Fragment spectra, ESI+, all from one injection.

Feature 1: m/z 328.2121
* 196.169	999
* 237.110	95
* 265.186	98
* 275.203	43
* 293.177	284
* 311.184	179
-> Mass differences fit NH3 to 311.184, H2O + NH3 to 293.177, C5H8O4 to 196.169. Eluted at 18.9 min.

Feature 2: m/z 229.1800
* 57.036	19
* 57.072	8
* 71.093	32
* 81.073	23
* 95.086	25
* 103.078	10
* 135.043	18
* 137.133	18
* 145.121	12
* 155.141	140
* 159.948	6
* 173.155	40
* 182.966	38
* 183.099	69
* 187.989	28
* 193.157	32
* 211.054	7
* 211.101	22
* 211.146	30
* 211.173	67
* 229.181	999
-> The ion is C13H25O3+. Eluted at 18.9 min.

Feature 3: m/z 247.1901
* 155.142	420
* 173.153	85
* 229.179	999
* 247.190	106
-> Tentatively the lipid MG 10:0 (C13H26O4, [M+H]+). (p = 0.69). Eluted at 18.9 min.
Peaks:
155.142 C10H19O+ (loss of C3H8O3)
173.153 C10H21O2+ (loss of C3H6O2)
229.179 C13H25O3+ (loss of H2O)
247.190 C13H27O4+ precursor

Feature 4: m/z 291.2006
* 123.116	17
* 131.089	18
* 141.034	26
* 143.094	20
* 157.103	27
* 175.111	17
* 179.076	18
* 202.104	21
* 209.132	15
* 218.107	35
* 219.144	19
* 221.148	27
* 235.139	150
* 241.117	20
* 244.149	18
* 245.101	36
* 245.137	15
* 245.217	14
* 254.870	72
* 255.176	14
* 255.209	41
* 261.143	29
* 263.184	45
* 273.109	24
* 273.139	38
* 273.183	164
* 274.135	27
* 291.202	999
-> Mass differences fit C4H8 to 235.139. Eluted at 18.9 min.

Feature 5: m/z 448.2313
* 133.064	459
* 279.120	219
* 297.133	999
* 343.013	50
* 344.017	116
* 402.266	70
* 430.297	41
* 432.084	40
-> Likely formula C24H30O7 ([M+NH4]+, ion C24H34NO7+). (p = 0.87). Eluted at 18.9 min.
Peaks:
133.064 C9H9O+
279.120 C15H19O5+
297.133 C15H21O6+

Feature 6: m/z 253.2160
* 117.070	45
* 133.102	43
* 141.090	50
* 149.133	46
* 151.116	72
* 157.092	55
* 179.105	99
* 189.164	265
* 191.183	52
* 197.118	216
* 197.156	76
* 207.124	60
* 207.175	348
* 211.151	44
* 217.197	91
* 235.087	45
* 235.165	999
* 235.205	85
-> Best ion formula, uncertain: C16H29O2+. Eluted at 18.9 min.

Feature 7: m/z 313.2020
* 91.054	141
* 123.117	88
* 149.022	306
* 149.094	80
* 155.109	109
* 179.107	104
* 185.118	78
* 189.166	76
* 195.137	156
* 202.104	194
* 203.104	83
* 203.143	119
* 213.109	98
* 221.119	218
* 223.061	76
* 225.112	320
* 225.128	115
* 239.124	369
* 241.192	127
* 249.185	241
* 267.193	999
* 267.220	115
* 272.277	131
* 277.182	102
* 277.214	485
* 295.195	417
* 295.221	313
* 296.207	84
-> Mass differences fit 2 H2O to 277.182, CH2O2 + H2O to 249.185. Eluted at 18.9 min.

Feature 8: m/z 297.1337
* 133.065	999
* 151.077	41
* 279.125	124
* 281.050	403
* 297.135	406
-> Likely formula C15H20O6 ([M+H]+, ion C15H21O6+). (p = 0.74). Eluted at 18.9 min.
Peaks:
133.065 C9H9O+
151.077 C9H11O2+
279.125 C15H19O5+ (loss of H2O)
297.135 C15H21O6+ precursor
Possible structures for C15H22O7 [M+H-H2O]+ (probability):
0.10 [(2S,3R,4R,5R)-2,3,4,5,6-pentahydroxyhexyl] 2-ethylbenzoate, CCc1ccccc1C(=O)OCC(O)C(O)C(O)C(O)CO
0.06 [(2S,3R,4R,5R)-2,3,4,5,6-pentahydroxyhexyl] 4-ethylbenzoate, CCc1ccc(C(=O)OCC(O)C(O)C(O)C(O)CO)cc1
0.84 not listed

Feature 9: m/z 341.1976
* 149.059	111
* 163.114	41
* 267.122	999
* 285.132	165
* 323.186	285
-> Likely formula C18H28O6 ([M+H]+, ion C18H29O6+). Class: Benzene and substituted derivatives. A better scan would help confirm this. (p = 0.90). Eluted at 18.9 min.
Peaks:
149.059 C9H9O2+
267.122 C14H19O5+ (loss of C4H10O)
285.132 C14H21O6+ (loss of C4H8)
323.186 C18H27O5+ (loss of H2O)
Possible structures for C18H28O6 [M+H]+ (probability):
0.17 CC(C)(C)c1cc(CCC(=O)OCC(CO)(CO)CO)ccc1O (in silico)
0.83 not listed

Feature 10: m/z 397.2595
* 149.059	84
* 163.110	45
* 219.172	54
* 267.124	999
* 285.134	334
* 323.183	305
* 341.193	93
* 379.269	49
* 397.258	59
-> Tentatively CC(C)(C)c1cc(CCC(=O)OCC(CO)(CO)CO)cc(C(C)(C)C)c1O (C22H36O6, [M+H]+). (p = 0.56). Eluted at 18.9 min.
Peaks:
149.059 C9H9O2+
267.124 C14H19O5+
285.134 C14H21O6+
323.183 C18H27O5+ (loss of C4H10O)
341.193 C18H29O6+ (loss of C4H8)
397.258 C22H37O6+ precursor
Possible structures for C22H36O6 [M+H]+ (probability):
0.56 CC(C)(C)c1cc(CCC(=O)OCC(CO)(CO)CO)cc(C(C)(C)C)c1O
0.03 CC(C)(C)c1cc(CCC(=O)C(O)C(CO)(CO)CO)cc(C(C)(C)C)c1O
0.41 not listed

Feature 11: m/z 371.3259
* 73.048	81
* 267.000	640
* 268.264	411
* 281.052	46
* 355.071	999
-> Best ion formula, uncertain: C21H43N2O3+. Much of the strong signal is not assigned to this ion. Eluted at 19.0 min.

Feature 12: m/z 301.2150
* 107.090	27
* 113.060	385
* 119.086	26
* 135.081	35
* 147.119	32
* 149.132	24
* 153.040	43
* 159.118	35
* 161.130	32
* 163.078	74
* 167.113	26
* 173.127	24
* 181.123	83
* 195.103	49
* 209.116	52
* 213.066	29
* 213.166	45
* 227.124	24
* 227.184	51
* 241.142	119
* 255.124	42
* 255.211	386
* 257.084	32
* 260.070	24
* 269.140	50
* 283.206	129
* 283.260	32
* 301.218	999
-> Best ion formula, uncertain: C20H29O2+. (p = 0.82). Eluted at 19.0 min.
Peaks:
113.060 C6H9O2+
119.086 C9H11+
135.081 C9H11O+
149.132 C11H17+
159.118 C12H15+
181.123 C11H17O2+
213.166 C16H21+ (loss of C4H8O2)
255.211 C19H27+ (loss of CH2O2)
283.206 C20H27O+ (loss of H2O)
301.218 C20H29O2+ precursor

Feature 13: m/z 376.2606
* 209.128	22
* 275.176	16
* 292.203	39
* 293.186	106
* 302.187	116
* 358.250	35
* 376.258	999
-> Likely CC(C)(C)C(=O)Nc1cc(NC(=O)C(C)(C)C)cc(NC(=O)C(C)(C)C)c1 (C21H33N3O3, [M+H]+). Class: Benzene and substituted derivatives. (p = 0.76). Eluted at 19.0 min.
Peaks:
209.128 C11H17N2O2+
275.176 C16H23N2O2+
292.203 C16H26N3O2+ (loss of C5H8O)
293.186 C16H25N2O3+ (loss of C5H9N)
302.187 C17H24N3O2+ (loss of C4H10O)
358.250 C21H32N3O2+ (loss of H2O)
376.258 C21H34N3O3+ precursor
Possible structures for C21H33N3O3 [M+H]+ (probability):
0.76 CC(C)(C)C(=O)Nc1cc(NC(=O)C(C)(C)C)cc(NC(=O)C(C)(C)C)c1
0.24 not listed

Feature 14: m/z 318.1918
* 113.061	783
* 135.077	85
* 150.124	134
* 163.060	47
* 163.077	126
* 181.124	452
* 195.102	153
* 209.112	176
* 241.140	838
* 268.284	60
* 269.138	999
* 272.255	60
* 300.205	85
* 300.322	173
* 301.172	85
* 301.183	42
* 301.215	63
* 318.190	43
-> Likely formula C15H24O6 ([M+NH4]+, ion C15H28NO6+). A better scan would help confirm this. (p = 0.91). Eluted at 19.1 min.
Peaks:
113.061 C6H9O2+
163.060 C6H11O5+
163.077 C10H11O2+
181.124 C11H17O2+
269.138 C14H21O5+ (loss of CH7NO)
318.190 C15H28NO6+ precursor

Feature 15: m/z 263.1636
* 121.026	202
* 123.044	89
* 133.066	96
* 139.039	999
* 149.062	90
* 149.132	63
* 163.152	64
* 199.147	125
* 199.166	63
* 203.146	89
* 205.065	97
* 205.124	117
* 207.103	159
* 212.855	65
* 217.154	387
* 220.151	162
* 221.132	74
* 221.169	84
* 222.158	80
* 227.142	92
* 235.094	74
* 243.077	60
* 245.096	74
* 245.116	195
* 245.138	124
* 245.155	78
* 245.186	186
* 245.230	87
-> Mass differences fit C4H8 to 207.103, CH2O2 + H2O to 199.147. Eluted at 19.2 min.

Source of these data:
Sample origin: Aspergillus sydowii
Acquired on: TripleTOF 5600
Preparation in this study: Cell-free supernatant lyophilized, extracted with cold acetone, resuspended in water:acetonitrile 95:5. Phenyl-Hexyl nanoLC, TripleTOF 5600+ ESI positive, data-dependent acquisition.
Sample: material: culture supernatant; treatment: 1 M NaCl (optimal); strain: EXF-12860; method: TripleTOF 5600+ positive, Phenyl-Hexyl nanoLC; time: 4 days
Data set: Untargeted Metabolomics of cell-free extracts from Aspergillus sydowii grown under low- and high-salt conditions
Tags: untargeted metabolomics, exometabolome, aspergillus
Accession: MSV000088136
